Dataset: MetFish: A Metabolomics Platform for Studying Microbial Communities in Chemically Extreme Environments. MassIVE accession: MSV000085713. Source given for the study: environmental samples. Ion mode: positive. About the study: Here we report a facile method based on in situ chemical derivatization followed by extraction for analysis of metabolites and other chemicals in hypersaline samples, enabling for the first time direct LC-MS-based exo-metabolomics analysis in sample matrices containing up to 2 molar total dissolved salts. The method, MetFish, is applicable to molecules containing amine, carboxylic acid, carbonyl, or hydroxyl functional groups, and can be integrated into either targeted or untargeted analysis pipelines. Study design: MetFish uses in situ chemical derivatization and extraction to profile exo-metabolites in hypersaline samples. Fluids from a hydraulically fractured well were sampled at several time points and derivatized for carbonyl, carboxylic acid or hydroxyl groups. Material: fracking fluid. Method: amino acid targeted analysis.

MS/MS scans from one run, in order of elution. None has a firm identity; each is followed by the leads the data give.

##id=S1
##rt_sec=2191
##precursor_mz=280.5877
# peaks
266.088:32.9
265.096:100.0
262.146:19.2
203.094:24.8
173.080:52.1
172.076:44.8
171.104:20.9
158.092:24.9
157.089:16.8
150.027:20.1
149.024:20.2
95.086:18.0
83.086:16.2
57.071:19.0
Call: Small ions: 57.071 C4H9+. No formula scored well. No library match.

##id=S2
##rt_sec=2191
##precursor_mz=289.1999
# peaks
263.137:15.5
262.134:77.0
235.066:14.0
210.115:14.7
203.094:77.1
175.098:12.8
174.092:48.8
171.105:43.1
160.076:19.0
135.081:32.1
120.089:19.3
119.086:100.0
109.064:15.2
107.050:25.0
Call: Tentative composition C18H26NO2+. What was isolated is the M+1 isotope of that ion. (p = 0.86)

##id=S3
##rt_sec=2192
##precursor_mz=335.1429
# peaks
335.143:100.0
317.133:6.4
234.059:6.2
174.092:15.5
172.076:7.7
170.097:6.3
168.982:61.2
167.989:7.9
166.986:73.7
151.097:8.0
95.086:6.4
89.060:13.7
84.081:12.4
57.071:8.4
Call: Probably not a sample metabolite as such: calcium adduct ion, CaC11H27N4O3S+. (p = 0.53)

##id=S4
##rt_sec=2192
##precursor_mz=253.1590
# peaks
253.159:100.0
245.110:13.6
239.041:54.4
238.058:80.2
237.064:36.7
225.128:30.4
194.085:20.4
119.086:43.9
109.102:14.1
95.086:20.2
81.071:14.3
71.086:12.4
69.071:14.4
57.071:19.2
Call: Losses from the precursor: C2H4 to 225.128, C3H9N to 194.085. Small ions: 119.086 C9H11+, 109.102 C8H13+, 95.086 C7H11+, 81.071 C6H9+, 71.086 C5H11+, 69.071 C5H9+, 57.071 C4H9+. No formula scored well. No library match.

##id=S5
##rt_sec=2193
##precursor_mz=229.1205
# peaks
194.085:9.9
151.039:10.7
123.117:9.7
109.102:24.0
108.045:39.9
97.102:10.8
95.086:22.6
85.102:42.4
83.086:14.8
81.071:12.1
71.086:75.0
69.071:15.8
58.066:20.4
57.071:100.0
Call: Small ions: 123.117 C9H15+, 109.102 C8H13+, 108.045 C6H6NO+, 97.102 C7H13+, 95.086 C7H11+, 85.102 C6H13+, 83.086 C6H11+, 81.071 C6H9+, 71.086 C5H11+, 69.071 C5H9+, 58.066 C3H8N+, 57.071 C4H9+. No formula scored well. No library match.

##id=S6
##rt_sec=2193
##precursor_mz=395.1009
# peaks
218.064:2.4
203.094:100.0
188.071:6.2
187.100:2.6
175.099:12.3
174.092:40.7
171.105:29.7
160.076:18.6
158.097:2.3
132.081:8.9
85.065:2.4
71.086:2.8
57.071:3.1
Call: Small ions: 132.081 C9H10N+. Candidate ion formulas, none certain: C18H20ClN2O6+ (85% of fragment height). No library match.

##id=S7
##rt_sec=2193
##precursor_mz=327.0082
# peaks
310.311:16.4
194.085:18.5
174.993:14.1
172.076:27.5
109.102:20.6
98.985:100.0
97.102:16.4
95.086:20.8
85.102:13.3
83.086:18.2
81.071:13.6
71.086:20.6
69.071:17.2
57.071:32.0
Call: Tentative composition C9H19Cl3O4P+. Class: Organic phosphoric acids and derivatives. (p = 0.54).
Peaks:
- 57.071 C4H9+
- 69.071 C5H9+
- 71.086 C5H11+
- 81.071 C6H9+
- 83.086 C6H11+
- 85.102 C6H13+
- 95.086 C7H11+
- 97.102 C7H13+
- 109.102 C8H13+

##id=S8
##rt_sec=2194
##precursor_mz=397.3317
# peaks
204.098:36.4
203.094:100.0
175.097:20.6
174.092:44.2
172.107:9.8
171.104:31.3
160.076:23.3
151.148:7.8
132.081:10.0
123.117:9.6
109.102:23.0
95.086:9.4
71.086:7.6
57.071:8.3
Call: Small ions: 151.148 C11H19+, 132.081 C9H10N+, 123.117 C9H15+, 109.102 C8H13+, 95.086 C7H11+, 71.086 C5H11+, 57.071 C4H9+. No formula scored well. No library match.

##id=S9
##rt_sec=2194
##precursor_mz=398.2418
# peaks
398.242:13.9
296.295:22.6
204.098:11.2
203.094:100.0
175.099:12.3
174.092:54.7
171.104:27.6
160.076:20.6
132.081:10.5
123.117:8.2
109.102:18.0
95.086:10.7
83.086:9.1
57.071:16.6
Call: [M+Na]+ of C21H33N3O3; best candidate, uncertain: CC(C)(C)C(=O)Nc1cc(NC(=O)C(C)(C)C)cc(NC(=O)C(C)(C)C)c1. Another ion of the same compound would help confirm this. (p = 0.66).
Peaks:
- 57.071 C4H9+
- 83.086 C6H11+
- 95.086 C7H11+
- 109.102 C8H13+
- 123.117 C9H15+
- 132.081 C9H10N+
- 160.076 C10H10NO+
- 203.094 C12H13NO2+•
- 398.242 C21H33N3NaO3+ precursor

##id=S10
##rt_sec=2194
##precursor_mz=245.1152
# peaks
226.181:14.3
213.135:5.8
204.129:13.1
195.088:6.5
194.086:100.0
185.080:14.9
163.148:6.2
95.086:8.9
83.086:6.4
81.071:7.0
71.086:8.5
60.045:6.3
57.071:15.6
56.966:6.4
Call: Small ions: 95.086 C7H11+, 83.086 C6H11+, 81.071 C6H9+, 71.086 C5H11+, 60.045 C2H6NO+, 57.071 C4H9+. No formula scored well. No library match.

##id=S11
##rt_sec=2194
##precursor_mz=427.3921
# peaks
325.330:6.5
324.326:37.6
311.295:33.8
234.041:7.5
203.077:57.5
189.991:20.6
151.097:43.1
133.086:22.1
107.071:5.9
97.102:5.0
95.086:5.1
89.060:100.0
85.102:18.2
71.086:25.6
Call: Small ions: 107.071 C4H11O3+, 97.102 C7H13+, 95.086 C7H11+, 89.060 C4H9O2+, 85.102 C6H13+, 71.086 C5H11+. No formula scored well. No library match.

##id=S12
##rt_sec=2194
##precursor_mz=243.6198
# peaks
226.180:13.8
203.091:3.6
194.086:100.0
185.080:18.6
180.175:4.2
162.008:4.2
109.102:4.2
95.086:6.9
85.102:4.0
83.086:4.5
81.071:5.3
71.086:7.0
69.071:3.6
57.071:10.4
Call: No formula scored well. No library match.

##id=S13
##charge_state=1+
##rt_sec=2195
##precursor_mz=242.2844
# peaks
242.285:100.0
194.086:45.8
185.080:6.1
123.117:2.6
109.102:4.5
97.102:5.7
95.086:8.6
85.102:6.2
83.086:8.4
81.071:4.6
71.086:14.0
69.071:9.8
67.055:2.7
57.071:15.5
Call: C16H36N+; most likely C16H32 as [M+NH4]+. No structure assigned.

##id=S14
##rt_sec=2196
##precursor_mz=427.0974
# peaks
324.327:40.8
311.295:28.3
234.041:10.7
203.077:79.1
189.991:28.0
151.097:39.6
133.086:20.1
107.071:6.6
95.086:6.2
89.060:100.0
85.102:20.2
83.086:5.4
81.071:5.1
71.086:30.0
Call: Small ions: 107.071 C4H11O3+, 95.086 C7H11+, 89.060 C4H9O2+, 85.102 C6H13+, 83.086 C6H11+, 81.071 C6H9+, 71.086 C5H11+. No formula scored well. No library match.

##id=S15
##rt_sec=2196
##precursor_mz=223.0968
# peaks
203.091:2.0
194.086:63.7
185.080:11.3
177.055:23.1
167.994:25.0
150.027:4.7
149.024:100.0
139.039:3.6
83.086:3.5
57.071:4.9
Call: C12H15O4+; most likely C12H14O4 as [M+H]+. No structure assigned. (p = 0.87).
Candidates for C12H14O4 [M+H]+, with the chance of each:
- Diethyl phthalate, CCOC(=O)c1ccccc1C(=O)OCC 44%
- Monobutyl phthalate, CCCCOC(=O)c1ccccc1C(=O)O 10%
- none of these 46%
Peaks:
- 57.071 C4H9+
- 149.024 C8H5O3+ (C4H10O lost)
- 177.055 C10H9O3+ (C2H6O lost)

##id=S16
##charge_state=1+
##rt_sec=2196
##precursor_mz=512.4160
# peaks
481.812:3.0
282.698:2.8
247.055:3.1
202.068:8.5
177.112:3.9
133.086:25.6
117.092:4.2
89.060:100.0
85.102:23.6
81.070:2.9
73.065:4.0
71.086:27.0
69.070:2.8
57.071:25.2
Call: Tentatively Dodecylheptaglycol, CCCCCCCCCCCCOCCOCCOCCOCCOCCOCCOCCO or a related isomer (C26H54O8, [M+NH4]+). (p = 0.52).
Candidates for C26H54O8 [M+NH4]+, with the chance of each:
- Dodecylheptaglycol, CCCCCCCCCCCCOCCOCCOCCOCCOCCOCCOCCO 32%
- none of these 68%
Peaks:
- 57.071 C4H9+
- 71.086 C5H11+
- 85.102 C6H13+
- 89.060 C4H9O2+
- 117.092 C6H13O2+
- 133.086 C6H13O3+

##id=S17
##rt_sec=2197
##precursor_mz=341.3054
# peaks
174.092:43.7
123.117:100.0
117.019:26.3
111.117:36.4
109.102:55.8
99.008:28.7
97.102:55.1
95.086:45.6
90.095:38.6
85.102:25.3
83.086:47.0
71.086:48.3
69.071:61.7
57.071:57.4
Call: C21H41O3+; most likely C21H40O3 as [M+H]+. No structure assigned. (p = 0.75).
Peaks:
- 57.071 C4H9+
- 69.071 C5H9+
- 71.086 C5H11+
- 83.086 C6H11+
- 85.102 C6H13+
- 95.086 C7H11+
- 97.102 C7H13+
- 109.102 C8H13+
- 111.117 C8H15+
- 123.117 C9H15+

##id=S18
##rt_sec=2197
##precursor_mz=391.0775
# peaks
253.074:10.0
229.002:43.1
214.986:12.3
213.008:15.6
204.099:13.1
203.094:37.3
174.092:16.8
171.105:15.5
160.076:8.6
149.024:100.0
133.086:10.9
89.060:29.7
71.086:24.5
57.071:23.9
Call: Small ions: 89.060 C4H9O2+, 71.086 C5H11+, 57.071 C4H9+. No formula scored well. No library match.

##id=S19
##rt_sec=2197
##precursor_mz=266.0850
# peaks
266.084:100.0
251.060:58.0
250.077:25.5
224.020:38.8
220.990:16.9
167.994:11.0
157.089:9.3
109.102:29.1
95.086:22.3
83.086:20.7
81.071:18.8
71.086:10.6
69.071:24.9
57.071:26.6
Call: Tentative composition C13H16NO3S+. This spectrum alone may not be enough to confirm it.

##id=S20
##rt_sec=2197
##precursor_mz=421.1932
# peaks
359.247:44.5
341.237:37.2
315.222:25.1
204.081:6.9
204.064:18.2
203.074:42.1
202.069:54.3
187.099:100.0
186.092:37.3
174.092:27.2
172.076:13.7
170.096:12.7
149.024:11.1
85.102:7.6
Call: Losses from the precursor: SO3 to 341.237. Small ions: 85.102 C6H13+. No formula scored well. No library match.

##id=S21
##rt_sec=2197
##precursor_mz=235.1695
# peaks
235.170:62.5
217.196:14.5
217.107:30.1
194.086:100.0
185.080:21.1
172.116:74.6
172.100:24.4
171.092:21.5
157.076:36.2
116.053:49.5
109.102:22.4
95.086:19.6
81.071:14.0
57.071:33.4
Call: Tentative composition C15H23O2+. Much of the strong signal is not assigned to this ion.

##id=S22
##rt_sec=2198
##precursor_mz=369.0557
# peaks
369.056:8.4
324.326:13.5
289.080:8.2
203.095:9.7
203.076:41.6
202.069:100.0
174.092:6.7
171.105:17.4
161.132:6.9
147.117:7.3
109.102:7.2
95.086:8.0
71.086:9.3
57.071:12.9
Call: C19H17N2S3+; most likely C19H16N2S3 as [M+H]+. No structure assigned. A better scan would help confirm this. (p = 0.71).
Peaks:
- 57.071 C4H9+
- 95.086 C7H11+
- 202.069 C12H12NS+
- 289.080 C18H13N2S+ (CH4S2 lost)
- 369.056 C19H17N2S3+ precursor

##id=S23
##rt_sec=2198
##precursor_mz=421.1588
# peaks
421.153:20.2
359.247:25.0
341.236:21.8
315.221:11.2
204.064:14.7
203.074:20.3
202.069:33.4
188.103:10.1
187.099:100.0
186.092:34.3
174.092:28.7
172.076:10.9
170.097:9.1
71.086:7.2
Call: Small ions: 71.086 C5H11+. No formula scored well. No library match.

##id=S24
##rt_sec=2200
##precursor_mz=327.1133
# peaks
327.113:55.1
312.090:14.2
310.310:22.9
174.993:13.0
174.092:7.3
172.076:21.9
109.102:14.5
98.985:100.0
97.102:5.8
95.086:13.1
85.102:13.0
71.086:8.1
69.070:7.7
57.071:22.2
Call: Small ions: 109.102 C8H13+, 97.102 C7H13+, 95.086 C7H11+, 85.102 C6H13+, 71.086 C5H11+, 69.070 C5H9+, 57.071 C4H9+. No formula scored well. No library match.

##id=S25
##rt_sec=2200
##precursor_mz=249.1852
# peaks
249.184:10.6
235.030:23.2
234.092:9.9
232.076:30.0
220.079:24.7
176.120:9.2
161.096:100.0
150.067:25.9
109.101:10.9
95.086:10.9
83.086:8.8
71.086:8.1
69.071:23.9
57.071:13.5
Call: Tentative composition C16H25O2+. (p = 0.69).
Candidates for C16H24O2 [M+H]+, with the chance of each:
- 1-(2,2-dimethyl-3H-1-benzofuran-5-yl)-2-methylpentan-1-ol, CCCC(C)C(O)c1ccc2c(c1)CC(C)(C)O2 5%
- 1-(2,2-dimethyl-3H-1-benzofuran-5-yl)-2-ethylbutan-1-ol, CCC(CC)C(O)c1ccc2c(c1)CC(C)(C)O2 3%
- 1-(2,2-dimethyl-3H-1-benzofuran-5-yl)-4-methylpentan-1-ol, CC(C)CCC(O)c1ccc2c(c1)CC(C)(C)O2 3%
- none of these 89%
Peaks:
- 57.071 C4H9+
- 69.071 C5H9+
- 71.086 C5H11+
- 83.086 C6H11+
- 95.086 C7H11+
- 109.101 C8H13+
- 161.096 C11H13O+ (C5H12O lost)
- 249.184 C16H25O2+ precursor

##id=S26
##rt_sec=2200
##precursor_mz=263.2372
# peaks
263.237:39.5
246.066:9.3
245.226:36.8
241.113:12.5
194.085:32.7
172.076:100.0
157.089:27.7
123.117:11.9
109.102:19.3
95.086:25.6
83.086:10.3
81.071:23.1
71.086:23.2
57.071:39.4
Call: Ion formula C18H31O+; adduct and structure open.

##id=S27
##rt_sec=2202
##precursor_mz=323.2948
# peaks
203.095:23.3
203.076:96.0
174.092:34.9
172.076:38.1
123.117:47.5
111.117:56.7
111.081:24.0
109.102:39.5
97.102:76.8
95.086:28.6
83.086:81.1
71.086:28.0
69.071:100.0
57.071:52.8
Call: Tentative composition C21H39O2+. (p = 0.90).
Peaks:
- 57.071 C4H9+
- 69.071 C5H9+
- 71.086 C5H11+
- 83.086 C6H11+
- 95.086 C7H11+
- 97.102 C7H13+
- 109.102 C8H13+
- 111.081 C7H11O+
- 111.117 C8H15+
- 123.117 C9H15+

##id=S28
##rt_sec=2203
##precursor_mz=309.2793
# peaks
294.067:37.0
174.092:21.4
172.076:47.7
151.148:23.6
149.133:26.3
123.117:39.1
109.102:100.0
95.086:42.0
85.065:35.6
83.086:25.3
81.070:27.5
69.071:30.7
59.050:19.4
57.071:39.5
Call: C20H37O2+; most likely C20H36O2 as [M+H]+. No structure assigned. (p = 0.83).
Peaks:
- 57.071 C4H9+
- 59.050 C3H7O+
- 69.071 C5H9+
- 81.070 C6H9+
- 83.086 C6H11+
- 85.065 C5H9O+
- 95.086 C7H11+
- 109.102 C8H13+
- 123.117 C9H15+
- 149.133 C11H17+
- 151.148 C11H19+

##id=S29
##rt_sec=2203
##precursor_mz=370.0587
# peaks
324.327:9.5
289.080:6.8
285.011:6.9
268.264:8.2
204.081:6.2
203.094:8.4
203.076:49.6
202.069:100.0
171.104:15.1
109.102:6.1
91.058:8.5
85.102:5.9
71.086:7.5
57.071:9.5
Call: Tentative composition C19H17N2S3+. What was isolated is the M+1 isotope of that ion. (p = 0.68)
